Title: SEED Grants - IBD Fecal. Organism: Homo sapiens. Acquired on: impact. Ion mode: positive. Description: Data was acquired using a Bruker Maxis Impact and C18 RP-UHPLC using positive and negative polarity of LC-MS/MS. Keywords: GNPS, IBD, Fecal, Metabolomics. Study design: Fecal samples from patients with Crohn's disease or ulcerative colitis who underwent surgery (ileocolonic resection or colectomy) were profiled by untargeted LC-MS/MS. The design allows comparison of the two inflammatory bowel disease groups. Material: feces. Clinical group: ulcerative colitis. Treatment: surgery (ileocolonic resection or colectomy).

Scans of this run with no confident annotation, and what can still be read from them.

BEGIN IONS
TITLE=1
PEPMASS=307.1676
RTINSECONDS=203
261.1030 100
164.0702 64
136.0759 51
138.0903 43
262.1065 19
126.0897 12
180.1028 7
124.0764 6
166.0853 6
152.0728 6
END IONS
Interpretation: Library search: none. Ranked ion formulas (unconfirmed): C13H27N2O4S+ (score 0.19, explains 84%). By mass alone: 124.0764 C7H10NO+.

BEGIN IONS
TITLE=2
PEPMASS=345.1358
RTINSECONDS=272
201.0468 100 C13H10Cl+ (*C(c1ccccc1)c1ccc(Cl)cc1)
166.0775 41
203.0439 30
165.0707 10 C13H9+
202.0497 10
180.1038 9
204.0440 4
258.0630 4
193.0739 4
167.0804 3
240.0553 3
END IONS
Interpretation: [M+H]+ of C19H21ClN2O2, probably De(carboxymethoxy) cetirizine acetic acid, O=C(O)CN1CCN(C(c2ccccc2)c2ccc(Cl)cc2)CC1. Likely class: Benzene and substituted derivatives. Confidence 0.78.
Candidates for C19H21ClN2O2 [M+H]+, with the chance of each: De(carboxymethoxy) cetirizine acetic acid, O=C(O)CN1CCN(C(c2ccccc2)c2ccc(Cl)cc2)CC1: 0.78; none of these: 0.22

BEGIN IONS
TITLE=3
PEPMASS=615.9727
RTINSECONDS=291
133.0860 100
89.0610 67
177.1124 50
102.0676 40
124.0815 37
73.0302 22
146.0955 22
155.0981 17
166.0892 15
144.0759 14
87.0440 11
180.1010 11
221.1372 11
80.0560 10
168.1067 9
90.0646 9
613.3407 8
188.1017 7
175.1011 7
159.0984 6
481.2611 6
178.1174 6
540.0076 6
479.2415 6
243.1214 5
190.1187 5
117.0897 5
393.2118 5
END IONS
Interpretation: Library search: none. No formula scored well. By mass alone: 144.0759 C5H10N3O2+, 89.0610 C4H9O2+, 87.0440 C4H7O2+.

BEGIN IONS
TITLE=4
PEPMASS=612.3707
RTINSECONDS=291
133.0855 100 C6H13O3+
89.0607 46 C4H9O2+
102.0678 40
124.0797 38
177.1115 34 C8H17O4+
301.1558 31
180.1013 27 C10H14NO2+
146.0938 21
168.1050 17
73.0295 14 C3H5O2+
155.1000 13
166.0884 9
221.1376 9 C10H21O5+
111.0729 8
305.1508 8
293.1887 7 C21H25O+
144.0778 7
188.1060 7 C12H14NO+
58.0460 7
210.1174 6
175.0958 6 C8H15O4+
80.0568 6
134.0949 6
287.1445 6 C21H19O+
302.1566 5
END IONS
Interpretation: The ion is C32H54NO10+. Likely class: Steroids and steroid derivatives. A better scan would help confirm this. Confidence 0.95.

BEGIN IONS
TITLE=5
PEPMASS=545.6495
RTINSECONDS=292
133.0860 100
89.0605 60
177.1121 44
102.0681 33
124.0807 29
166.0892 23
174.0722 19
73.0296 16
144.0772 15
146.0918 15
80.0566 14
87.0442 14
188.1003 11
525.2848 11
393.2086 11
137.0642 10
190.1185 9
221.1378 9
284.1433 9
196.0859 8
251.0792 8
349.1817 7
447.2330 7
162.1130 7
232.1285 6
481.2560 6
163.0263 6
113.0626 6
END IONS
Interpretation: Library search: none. No formula scored well. By mass alone: 89.0605 C4H9O2+, 87.0442 C4H7O2+, 73.0296 C3H5O2+.

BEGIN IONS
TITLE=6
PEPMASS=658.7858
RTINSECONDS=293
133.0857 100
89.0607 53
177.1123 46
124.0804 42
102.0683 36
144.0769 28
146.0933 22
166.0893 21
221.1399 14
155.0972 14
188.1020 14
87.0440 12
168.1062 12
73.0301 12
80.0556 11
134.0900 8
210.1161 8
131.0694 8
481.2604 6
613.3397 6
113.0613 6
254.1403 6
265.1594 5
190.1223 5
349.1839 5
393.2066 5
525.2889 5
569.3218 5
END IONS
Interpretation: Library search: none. No formula scored well. By mass alone: 89.0607 C4H9O2+, 87.0440 C4H7O2+.

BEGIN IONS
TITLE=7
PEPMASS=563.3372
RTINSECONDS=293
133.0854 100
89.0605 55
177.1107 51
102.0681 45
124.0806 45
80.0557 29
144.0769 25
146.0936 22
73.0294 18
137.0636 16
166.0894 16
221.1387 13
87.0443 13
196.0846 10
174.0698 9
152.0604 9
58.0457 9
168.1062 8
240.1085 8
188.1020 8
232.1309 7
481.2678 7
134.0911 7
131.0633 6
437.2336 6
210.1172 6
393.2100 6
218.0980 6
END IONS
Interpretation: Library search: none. No formula scored well. By mass alone: 89.0605 C4H9O2+, 87.0443 C4H7O2+, 73.0294 C3H5O2+.

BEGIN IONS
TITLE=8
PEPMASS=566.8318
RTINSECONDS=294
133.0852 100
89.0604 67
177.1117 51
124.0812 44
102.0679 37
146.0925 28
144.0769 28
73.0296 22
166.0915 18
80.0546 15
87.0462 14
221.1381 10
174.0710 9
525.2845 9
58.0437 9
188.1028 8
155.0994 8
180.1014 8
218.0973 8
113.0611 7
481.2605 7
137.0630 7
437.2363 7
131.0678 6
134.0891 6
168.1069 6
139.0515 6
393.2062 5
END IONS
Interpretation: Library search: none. No formula scored well. By mass alone: 89.0604 C4H9O2+, 73.0296 C3H5O2+.

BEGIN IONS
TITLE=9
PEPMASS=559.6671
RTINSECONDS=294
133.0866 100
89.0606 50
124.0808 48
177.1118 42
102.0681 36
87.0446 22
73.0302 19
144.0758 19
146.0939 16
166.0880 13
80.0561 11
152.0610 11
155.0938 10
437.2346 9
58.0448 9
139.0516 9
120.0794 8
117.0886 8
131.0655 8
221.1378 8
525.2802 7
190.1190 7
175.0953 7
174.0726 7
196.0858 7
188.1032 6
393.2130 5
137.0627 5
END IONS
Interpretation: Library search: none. No formula scored well. By mass alone: 144.0758 C5H10N3O2+, 89.0606 C4H9O2+, 87.0446 C4H7O2+.

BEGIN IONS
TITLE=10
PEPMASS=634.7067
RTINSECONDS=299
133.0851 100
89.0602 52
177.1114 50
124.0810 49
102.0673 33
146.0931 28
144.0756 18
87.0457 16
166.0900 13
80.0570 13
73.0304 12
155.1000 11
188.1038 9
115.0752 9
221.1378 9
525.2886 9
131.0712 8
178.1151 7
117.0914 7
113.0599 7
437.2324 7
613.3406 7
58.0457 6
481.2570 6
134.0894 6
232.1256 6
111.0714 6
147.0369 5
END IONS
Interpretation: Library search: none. No formula scored well. By mass alone: 144.0756 C5H10N3O2+, 89.0602 C4H9O2+.

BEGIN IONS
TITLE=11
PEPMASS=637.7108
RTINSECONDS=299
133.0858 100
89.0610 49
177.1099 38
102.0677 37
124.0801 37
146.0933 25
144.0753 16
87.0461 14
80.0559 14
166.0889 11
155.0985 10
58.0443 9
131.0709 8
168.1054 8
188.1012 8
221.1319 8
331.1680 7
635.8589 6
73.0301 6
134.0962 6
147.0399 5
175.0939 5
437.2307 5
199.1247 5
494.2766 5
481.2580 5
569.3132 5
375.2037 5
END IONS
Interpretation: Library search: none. No formula scored well. By mass alone: 134.0962 C9H12N+, 89.0610 C4H9O2+.
